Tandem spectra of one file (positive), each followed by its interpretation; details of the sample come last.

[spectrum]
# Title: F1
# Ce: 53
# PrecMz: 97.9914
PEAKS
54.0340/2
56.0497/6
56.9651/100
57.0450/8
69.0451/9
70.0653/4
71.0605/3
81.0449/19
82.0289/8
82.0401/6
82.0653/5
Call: Unknown. Eluted at 28.7 min.

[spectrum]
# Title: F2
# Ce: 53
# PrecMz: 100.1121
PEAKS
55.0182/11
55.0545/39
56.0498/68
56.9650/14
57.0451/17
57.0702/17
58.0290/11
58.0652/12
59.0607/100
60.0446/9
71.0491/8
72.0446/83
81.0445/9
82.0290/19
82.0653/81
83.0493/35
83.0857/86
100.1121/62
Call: Tentative composition C6H14N+. This spectrum alone may not be enough to confirm it. The spectrum may be mixed. Eluted at 28.9 min.

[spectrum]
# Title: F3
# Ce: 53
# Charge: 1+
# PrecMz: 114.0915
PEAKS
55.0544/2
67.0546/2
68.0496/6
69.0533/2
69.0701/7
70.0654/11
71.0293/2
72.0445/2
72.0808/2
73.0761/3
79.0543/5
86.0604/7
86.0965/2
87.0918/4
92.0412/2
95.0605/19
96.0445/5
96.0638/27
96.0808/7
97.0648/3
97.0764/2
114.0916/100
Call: The ion is C6H12NO+. Eluted at 28.8 min.

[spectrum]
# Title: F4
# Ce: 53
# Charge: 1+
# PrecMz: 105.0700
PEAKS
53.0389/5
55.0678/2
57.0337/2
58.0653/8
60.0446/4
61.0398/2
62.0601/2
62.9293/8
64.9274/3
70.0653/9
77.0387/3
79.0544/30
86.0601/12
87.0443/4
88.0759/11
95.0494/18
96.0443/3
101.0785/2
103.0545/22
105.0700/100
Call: Precursor loses C2H4 to 77.0387. Low-mass fragments fit 103.0545 C8H7+, 79.0544 C6H7+, 77.0387 C6H5+, 53.0389 C4H5+. Eluted at 28.6 min.

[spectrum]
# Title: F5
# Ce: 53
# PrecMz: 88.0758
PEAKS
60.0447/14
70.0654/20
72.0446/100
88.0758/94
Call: Tentative composition C4H10NO+. This spectrum alone may not be enough to confirm it. Eluted at 28.7 min.
Peak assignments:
88.0758 = C4H10NO+ precursor
72.0446 = C3H6NO+ (loss of CH4)
70.0654 = C4H8N+ (loss of H2O)
60.0447 = C2H6NO+ (loss of C2H4)

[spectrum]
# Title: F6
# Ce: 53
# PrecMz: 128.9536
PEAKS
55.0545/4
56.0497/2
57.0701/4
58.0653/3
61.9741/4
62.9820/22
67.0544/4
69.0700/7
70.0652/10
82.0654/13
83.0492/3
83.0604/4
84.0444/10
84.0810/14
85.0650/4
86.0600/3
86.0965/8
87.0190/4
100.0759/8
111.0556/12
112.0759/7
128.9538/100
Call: Unassigned. Eluted at 28.7 min.

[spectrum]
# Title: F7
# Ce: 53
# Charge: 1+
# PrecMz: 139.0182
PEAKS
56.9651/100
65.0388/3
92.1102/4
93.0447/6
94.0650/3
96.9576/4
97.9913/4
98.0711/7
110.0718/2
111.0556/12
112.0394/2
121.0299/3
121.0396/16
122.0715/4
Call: Low-mass fragments fit 93.0447 C5H5N2+. Eluted at 28.9 min.

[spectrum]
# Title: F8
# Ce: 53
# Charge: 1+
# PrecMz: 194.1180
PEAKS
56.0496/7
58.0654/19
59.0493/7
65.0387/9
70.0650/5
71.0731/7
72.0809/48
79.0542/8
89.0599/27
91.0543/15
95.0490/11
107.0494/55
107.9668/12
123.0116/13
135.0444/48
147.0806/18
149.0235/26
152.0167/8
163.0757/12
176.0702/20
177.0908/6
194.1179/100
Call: Precursor loses NH3 to 177.0908, CH5N to 163.0757, C3H9N to 135.0444. Low-mass fragments fit 107.0494 C7H7O+, 95.0490 C6H7O+, 91.0543 C7H7+, 89.0599 C4H9O2+, 79.0542 C6H7+, 72.0809 C4H10N+, 70.0650 C4H8N+, 65.0387 C5H5+, 59.0493 C3H7O+, 58.0654 C3H8N+, 56.0496 C3H6N+. Eluted at 28.7 min.

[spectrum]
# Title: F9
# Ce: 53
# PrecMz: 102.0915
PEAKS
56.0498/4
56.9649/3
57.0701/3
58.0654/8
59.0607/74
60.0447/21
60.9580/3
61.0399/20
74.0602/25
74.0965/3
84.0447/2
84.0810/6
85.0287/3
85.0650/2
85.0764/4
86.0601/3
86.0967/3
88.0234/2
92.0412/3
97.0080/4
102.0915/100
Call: The ion is C5H12NO+. Eluted at 28.9 min.

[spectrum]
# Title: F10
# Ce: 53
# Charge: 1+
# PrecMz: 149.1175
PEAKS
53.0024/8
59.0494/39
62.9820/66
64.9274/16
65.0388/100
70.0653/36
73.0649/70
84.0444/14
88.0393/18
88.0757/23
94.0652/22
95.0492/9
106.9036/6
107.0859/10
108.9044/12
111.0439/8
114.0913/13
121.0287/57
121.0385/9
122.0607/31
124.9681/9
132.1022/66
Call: Low-mass fragments fit 88.0757 C4H10NO+, 73.0649 C4H9O+, 70.0653 C4H8N+, 59.0494 C3H7O+. The spectrum may be mixed. Eluted at 28.8 min.

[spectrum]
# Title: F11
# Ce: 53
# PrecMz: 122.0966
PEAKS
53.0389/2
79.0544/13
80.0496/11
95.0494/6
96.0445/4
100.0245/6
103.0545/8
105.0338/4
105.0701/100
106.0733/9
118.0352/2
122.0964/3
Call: C8H12N+; most likely C8H11N as [M+H]+. No structure assigned. Eluted at 28.8 min.
Peak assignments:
122.0964 = C8H12N+ precursor
105.0701 = C8H9+ (loss of NH3)
80.0496 = C5H6N+ (loss of C3H6)
79.0544 = C6H7+ (loss of C2H5N)
Ranked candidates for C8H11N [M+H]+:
Phenethylamine, NCCc1ccccc1, p=0.15
2,6-Xylidine, Cc1cccc(C)c1N, p=0.06
none of these, p=0.79

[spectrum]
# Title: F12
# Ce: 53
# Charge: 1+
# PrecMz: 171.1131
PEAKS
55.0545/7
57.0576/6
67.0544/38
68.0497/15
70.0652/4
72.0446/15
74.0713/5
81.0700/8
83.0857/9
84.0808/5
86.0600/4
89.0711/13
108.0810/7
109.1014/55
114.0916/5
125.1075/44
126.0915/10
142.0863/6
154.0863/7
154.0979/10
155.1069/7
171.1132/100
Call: C8H15N2O2+; most likely C8H14N2O2 as [M+H]+. No structure assigned. Eluted at 28.7 min.
Peak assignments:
171.1132 = C8H15N2O2+ precursor
154.0863 = C8H12NO2+ (loss of NH3)
142.0863 = C7H12NO2+ (loss of CH3N)
126.0915 = C7H12NO+ (loss of CH3NO)
125.1075 = C7H13N2+ (loss of CH2O2)
114.0916 = C6H12NO+ (loss of C2H3NO)
108.0810 = C7H10N+ (loss of CH5NO2)
89.0711 = C3H9N2O+ (loss of C5H6O)
86.0600 = C4H8NO+ (loss of C4H7NO)
84.0808 = C5H10N+ (loss of C3H5NO2)
83.0857 = C6H11+ (loss of C2H4N2O2)
81.0700 = C6H9+ (loss of C2H6N2O2)
72.0446 = C3H6NO+ (loss of C5H9NO)
70.0652 = C4H8N+ (loss of C4H7NO2)
68.0497 = C4H6N+ (loss of C4H9NO2)
67.0544 = C5H7+ (loss of C3H8N2O2)
55.0545 = C4H7+ (loss of C4H8N2O2)

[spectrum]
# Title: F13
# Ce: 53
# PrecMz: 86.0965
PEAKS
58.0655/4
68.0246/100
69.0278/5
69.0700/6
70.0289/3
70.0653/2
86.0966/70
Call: The ion is C5H12N+. The spectrum may be mixed. Eluted at 28.8 min.

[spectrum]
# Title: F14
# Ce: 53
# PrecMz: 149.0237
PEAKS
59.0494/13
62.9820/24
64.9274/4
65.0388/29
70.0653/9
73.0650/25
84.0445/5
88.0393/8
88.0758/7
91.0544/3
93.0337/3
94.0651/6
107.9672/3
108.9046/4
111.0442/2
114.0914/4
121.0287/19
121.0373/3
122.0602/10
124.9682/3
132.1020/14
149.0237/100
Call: Precursor loses CO to 121.0287. Low-mass fragments fit 93.0337 C6H5O+, 88.0393 C3H6NO2+, 84.0445 C4H6NO+, 70.0653 C4H8N+. The spectrum may be mixed. Eluted at 28.9 min.

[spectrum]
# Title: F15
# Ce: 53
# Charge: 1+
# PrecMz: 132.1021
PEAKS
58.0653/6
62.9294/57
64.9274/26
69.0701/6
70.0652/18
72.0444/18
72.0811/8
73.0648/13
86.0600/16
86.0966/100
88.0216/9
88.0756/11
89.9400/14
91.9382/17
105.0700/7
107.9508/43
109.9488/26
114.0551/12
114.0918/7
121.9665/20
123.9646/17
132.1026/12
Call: C6H14NO2+; most likely C6H13NO2 as [M+H]+. No structure assigned. Eluted at 28.9 min.

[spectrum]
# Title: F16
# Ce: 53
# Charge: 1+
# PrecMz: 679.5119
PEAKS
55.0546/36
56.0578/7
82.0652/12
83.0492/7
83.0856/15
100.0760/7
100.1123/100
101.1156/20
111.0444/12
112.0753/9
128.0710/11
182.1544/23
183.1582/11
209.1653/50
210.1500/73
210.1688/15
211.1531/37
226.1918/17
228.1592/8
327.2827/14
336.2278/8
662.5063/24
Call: Tentative composition C36H67N6O6+. This ion alone may not settle the call. Eluted at 28.8 min.
Peak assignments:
228.1592 = C12H22NO3+
226.1918 = C12H24N3O+
210.1500 = C12H20NO2+
209.1653 = C12H21N2O+
182.1544 = C11H20NO+
128.0710 = C6H10NO2+
112.0753 = C6H10NO+
111.0444 = C6H7O2+
100.1123 = C6H14N+
100.0760 = C5H10NO+
83.0856 = C6H11+
83.0492 = C5H7O+
82.0652 = C5H8N+
55.0546 = C4H7+

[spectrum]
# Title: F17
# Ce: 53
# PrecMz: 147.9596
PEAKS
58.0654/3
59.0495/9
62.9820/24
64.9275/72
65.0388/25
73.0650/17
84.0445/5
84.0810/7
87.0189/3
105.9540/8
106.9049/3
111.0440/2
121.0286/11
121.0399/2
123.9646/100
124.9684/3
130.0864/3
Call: Unknown. Eluted at 28.8 min.

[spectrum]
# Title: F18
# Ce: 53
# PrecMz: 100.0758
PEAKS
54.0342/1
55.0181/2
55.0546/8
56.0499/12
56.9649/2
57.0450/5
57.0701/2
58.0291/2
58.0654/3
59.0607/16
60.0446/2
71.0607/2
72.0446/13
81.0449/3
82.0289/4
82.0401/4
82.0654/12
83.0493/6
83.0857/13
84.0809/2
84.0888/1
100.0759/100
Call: C5H10NO+; most likely C5H9NO as [M+H]+. No structure assigned. Eluted at 28.8 min.
Peak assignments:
100.0759 = C5H10NO+ precursor
83.0493 = C5H7O+ (loss of NH3)
82.0654 = C5H8N+ (loss of H2O)
72.0446 = C3H6NO+ (loss of C2H4)
60.0446 = C2H6NO+ (loss of C3H4)
58.0654 = C3H8N+ (loss of C2H2O)
58.0291 = C2H4NO+ (loss of C3H6)
57.0701 = C4H9+ (loss of HNCO)
56.0499 = C3H6N+ (loss of C2H4O)
55.0546 = C4H7+ (loss of CH3NO)
55.0181 = C3H3O+ (loss of C2H7N)
54.0342 = C3H4N+ (loss of C2H6O)

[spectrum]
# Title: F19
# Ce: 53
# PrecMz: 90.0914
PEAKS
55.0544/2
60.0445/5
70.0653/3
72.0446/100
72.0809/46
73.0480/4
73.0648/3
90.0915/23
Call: Tentative composition C4H12NO+. This spectrum alone may not be enough to confirm it. Some main peaks are unassigned, so the spectrum may be mixed. Eluted at 28.6 min.

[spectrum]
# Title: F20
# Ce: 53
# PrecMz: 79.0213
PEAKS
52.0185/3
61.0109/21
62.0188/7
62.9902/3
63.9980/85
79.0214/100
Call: [M+H]+ of C2H6OS: Dimethyl sulfoxide, C[S+](C)[O-]. Eluted at 28.8 min.
Peak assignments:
79.0214 = C2H7OS+ precursor
61.0109 = C2H5S+ (loss of H2O)
Ranked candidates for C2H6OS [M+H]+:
Dimethyl sulfoxide, C[S+](C)[O-], p=0.90
none of these, p=0.10

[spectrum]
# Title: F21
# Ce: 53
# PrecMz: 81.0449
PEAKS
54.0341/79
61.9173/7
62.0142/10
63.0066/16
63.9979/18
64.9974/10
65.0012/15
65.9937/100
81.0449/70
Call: C4H5N2+; most likely C4H4N2 as [M+H]+. No structure assigned. Eluted at 28.9 min.

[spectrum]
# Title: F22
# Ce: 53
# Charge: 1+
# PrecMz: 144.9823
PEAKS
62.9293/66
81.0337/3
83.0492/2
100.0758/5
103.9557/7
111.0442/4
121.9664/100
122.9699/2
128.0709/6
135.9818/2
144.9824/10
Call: No annotation. Eluted at 28.7 min.

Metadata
Organism listed for the study: Mus musculus
Instrument: Thermo Q Exactive Orbitrap
Study design: Germ-free NOD mice were colonized with stool microbiota from human trial participants who did or did not respond to short-chain fatty acid biotherapy. Stool metabolomes of the pups were compared between mice receiving responder and non-responder microbiota.
Sample: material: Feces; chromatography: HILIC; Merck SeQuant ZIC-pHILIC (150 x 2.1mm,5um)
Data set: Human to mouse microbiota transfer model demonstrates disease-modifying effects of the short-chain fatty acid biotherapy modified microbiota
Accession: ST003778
